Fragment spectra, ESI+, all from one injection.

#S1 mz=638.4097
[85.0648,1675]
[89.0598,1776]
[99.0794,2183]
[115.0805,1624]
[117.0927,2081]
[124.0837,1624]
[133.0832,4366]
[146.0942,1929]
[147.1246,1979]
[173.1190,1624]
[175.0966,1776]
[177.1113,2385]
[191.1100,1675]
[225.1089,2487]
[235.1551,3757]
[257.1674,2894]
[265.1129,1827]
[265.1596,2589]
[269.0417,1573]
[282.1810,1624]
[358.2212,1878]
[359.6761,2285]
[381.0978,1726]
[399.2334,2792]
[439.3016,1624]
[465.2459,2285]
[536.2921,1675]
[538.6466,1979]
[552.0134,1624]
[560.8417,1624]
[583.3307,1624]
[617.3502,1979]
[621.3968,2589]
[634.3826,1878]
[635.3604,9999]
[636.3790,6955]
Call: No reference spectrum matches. No formula scored well. By mass alone: 89.0598 C4H9O2+, 85.0648 C5H9O+. Retention 268 s.

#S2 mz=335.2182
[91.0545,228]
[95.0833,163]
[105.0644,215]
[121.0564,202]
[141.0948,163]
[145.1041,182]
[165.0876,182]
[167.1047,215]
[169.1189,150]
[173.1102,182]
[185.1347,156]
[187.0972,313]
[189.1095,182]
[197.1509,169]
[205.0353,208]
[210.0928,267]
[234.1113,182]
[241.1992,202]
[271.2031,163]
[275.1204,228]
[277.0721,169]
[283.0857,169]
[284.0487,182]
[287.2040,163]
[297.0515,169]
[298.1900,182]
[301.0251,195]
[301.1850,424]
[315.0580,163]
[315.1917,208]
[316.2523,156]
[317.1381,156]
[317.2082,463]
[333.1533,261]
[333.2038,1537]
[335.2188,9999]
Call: Ion formula probably C18H32NaO4+. A better scan would help confirm this. Retention 269 s.

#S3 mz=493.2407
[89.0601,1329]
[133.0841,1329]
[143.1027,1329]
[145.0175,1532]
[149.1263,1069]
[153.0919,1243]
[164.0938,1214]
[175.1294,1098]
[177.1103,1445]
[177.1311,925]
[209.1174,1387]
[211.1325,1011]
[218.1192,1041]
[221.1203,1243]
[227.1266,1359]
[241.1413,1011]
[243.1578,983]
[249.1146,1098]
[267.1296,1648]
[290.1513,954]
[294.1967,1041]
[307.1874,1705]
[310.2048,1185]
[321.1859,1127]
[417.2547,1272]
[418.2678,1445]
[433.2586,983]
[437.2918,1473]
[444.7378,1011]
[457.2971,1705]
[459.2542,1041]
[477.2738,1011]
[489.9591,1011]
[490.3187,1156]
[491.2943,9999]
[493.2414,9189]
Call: Ion formula probably C24H38NaO9+. This spectrum alone may not be enough to confirm it. Much of the strong signal is not assigned to this ion. Retention 270 s.

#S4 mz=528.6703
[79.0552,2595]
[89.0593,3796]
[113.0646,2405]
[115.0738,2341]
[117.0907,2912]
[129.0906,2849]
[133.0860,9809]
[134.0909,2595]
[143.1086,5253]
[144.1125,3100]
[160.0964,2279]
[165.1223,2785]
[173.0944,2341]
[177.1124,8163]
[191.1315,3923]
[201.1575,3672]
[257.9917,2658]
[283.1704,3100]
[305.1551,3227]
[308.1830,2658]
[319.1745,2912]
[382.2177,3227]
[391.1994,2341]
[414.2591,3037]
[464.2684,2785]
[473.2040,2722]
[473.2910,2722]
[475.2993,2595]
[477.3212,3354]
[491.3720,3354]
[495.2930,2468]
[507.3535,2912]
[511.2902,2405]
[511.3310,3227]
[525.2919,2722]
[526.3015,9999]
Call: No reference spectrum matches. No formula scored well. By mass alone: 160.0964 C7H14NO3+, 144.1125 C6H14N3O+, 129.0906 C7H13O2+, 117.0907 C6H13O2+, 89.0593 C4H9O2+. Retention 272 s.

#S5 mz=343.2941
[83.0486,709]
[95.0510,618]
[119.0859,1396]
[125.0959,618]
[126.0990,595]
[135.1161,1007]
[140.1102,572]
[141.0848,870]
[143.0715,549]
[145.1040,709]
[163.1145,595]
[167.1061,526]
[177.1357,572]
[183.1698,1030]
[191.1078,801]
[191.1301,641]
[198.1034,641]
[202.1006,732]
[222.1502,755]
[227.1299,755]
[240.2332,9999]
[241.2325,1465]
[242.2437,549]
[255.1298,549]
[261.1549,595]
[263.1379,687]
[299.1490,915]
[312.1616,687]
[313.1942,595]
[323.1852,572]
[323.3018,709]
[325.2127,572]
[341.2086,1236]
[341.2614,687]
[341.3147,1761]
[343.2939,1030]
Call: Ion formula C19H39N2O3+; adduct and structure open. A better scan would help confirm this. Retention 273 s.

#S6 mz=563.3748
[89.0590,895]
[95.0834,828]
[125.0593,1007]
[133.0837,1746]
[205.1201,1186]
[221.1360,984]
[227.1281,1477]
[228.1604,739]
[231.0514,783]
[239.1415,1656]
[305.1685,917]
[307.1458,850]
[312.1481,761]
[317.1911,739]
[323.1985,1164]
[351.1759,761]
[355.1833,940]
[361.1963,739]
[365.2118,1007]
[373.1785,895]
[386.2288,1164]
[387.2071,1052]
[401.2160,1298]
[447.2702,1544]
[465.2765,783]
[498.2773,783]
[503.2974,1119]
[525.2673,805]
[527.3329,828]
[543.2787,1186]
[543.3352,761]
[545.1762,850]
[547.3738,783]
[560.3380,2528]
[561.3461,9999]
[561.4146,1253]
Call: Ion formula C27H56NaO10+; adduct and structure open. This ion alone may not settle the call. Retention 273 s.

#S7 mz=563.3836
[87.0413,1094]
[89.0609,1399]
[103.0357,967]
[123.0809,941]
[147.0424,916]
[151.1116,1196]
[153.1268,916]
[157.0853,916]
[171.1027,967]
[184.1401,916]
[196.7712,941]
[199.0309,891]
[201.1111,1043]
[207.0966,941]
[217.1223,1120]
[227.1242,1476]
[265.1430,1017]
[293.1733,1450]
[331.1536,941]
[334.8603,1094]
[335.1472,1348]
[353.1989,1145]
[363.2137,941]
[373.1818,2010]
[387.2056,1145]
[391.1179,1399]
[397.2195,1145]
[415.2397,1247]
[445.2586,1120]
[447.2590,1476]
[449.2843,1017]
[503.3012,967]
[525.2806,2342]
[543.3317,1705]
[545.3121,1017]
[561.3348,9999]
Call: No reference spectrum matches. No formula scored well. By mass alone: 151.1116 C10H15O+, 123.0809 C8H11O+. Retention 274 s.

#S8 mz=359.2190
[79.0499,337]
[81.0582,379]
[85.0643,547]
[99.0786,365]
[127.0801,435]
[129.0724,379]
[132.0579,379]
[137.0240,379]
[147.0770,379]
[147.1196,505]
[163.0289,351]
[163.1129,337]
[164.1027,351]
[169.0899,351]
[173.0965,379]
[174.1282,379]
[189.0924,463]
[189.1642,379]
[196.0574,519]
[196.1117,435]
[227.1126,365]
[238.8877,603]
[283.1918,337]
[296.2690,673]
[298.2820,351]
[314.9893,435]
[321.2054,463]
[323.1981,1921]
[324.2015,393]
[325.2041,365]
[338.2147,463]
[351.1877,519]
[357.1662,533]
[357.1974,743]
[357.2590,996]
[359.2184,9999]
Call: Ion formula probably C20H32NaO4+. Retention 277 s.

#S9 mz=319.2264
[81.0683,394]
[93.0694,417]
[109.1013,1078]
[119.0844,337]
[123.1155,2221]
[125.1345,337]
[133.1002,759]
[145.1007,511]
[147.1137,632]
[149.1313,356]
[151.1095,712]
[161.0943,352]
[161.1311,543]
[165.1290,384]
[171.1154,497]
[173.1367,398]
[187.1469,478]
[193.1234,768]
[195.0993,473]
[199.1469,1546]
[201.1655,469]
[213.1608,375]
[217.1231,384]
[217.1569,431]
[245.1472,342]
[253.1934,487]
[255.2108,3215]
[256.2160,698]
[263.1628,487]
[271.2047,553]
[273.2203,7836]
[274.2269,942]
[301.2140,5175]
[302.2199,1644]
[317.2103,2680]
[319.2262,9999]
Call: Ion C20H31O3+, likely [M+H]+ of C20H30O3; structure open. Retention 277 s.
Candidates for C20H30O3 [M+H]+, with the chance of each: Steviol, C=C1CC23CCC4C(C)(C(=O)O)CCCC4(C)C2CCC1(O)C3 (18%); 12-Hydroxyabietic acid, CC(C)C1=CC2=CCC3C(C)(C(=O)O)CCCC3(C)C2CC1O (4%); C=CC1(C)C=C2CCC3C(C)(C(=O)O)CCCC3(C)C2CC1O (4%); other (74%)
Fragment ions: m/z 319.2262 precursor; m/z 273.2203 C19H29O+ loss of CH2O2; m/z 271.2047 C19H27O+ loss of CH4O2; m/z 263.1628 C16H23O3+ loss of C4H8; m/z 255.2108 C19H27+ loss of CH2O2 + H2O; m/z 199.1469 C15H19+; m/z 187.1469 C14H19+; m/z 149.1313 C11H17+; m/z 145.1007 C11H13+; m/z 119.0844 C9H11+; m/z 109.1013 C8H13+; m/z 93.0694 C7H9+

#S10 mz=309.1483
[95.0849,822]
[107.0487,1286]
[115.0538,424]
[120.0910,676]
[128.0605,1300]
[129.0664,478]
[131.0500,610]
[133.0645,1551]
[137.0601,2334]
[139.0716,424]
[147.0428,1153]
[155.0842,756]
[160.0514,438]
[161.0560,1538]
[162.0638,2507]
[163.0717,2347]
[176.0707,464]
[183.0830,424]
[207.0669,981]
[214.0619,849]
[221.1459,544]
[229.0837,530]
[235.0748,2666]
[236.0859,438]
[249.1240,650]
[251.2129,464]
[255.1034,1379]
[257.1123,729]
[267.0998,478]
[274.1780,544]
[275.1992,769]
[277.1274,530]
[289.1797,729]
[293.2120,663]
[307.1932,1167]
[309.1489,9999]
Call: Ion formula probably C20H21O3+. Retention 277 s.

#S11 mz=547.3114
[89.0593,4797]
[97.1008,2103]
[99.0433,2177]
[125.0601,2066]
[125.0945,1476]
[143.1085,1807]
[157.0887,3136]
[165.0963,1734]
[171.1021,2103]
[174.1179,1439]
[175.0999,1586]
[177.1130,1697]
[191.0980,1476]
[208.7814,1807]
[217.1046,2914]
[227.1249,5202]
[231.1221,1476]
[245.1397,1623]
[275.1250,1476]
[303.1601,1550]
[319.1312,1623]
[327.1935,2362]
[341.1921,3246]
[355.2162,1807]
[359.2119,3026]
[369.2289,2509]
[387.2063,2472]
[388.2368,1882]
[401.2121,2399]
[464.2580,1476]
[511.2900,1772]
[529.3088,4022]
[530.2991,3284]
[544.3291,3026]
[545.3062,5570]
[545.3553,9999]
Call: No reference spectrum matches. No formula scored well. Mass differences fit 2 H2O to 511.2900. By mass alone: 125.0601 C7H9O2+, 97.1008 C7H13+, 89.0593 C4H9O2+. Retention 278 s.

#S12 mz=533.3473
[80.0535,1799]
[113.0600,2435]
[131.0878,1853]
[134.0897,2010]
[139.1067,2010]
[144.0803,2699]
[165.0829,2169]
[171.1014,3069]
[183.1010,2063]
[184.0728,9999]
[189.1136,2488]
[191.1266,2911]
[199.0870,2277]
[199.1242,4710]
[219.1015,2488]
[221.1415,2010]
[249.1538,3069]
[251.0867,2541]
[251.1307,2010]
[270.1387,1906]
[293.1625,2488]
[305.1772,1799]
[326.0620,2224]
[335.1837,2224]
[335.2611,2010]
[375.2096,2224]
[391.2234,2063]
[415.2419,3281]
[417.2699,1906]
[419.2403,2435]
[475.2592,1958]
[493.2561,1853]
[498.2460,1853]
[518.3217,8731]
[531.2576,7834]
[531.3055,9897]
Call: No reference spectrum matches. No formula scored well. By mass alone: 171.1014 C9H15O3+, 144.0803 C10H10N+, 113.0600 C6H9O2+. Retention 279 s.

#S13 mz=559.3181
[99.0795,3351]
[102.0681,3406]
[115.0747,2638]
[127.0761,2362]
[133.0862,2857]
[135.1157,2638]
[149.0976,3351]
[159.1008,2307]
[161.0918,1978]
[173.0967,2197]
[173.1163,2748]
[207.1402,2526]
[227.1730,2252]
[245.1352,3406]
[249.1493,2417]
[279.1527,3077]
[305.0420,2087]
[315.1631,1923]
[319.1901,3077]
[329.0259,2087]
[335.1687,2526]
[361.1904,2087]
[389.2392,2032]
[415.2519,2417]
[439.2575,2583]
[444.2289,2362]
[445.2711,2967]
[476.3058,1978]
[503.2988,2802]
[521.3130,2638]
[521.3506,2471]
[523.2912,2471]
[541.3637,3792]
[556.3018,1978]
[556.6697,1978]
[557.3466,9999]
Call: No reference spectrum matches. No formula scored well. By mass alone: 161.0918 C6H13N2O3+. Retention 279 s.

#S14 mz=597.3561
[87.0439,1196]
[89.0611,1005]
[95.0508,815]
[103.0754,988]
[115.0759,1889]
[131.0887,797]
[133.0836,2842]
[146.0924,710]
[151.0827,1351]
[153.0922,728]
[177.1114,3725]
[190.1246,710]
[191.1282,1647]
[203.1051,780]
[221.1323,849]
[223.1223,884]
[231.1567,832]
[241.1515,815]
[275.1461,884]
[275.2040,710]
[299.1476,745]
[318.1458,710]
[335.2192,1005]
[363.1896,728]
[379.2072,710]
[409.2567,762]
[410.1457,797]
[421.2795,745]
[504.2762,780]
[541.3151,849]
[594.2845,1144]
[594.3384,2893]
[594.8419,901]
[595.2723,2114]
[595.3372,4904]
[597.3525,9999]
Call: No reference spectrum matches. No formula scored well. By mass alone: 115.0759 C6H11O2+, 103.0754 C5H11O2+, 87.0439 C4H7O2+. Retention 280 s.

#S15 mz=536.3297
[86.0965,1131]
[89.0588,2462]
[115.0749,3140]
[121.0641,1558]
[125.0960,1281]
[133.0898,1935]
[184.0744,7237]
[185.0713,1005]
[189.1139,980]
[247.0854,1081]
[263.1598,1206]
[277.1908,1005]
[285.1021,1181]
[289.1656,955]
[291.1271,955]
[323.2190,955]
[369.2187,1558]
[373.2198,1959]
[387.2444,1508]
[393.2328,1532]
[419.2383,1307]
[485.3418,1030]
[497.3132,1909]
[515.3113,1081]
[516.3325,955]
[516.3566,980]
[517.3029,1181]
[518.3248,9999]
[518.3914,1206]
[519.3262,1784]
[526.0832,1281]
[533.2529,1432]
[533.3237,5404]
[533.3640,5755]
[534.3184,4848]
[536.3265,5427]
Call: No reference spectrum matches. No formula scored well. By mass alone: 125.0960 C8H13O+, 89.0588 C4H9O2+, 86.0965 C5H12N+. Retention 280 s.

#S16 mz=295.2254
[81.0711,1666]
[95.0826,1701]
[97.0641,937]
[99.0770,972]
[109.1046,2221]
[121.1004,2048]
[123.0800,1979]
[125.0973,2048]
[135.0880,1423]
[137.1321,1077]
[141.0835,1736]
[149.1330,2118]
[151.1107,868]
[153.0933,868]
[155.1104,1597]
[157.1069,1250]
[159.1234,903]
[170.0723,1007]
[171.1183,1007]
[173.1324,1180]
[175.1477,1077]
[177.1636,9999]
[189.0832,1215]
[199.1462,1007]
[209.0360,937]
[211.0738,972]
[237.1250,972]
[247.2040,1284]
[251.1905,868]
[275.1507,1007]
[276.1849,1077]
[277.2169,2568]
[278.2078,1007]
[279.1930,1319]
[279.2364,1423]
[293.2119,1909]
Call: Ion formula probably C18H31O3+. A better scan would help confirm this. Retention 280 s.
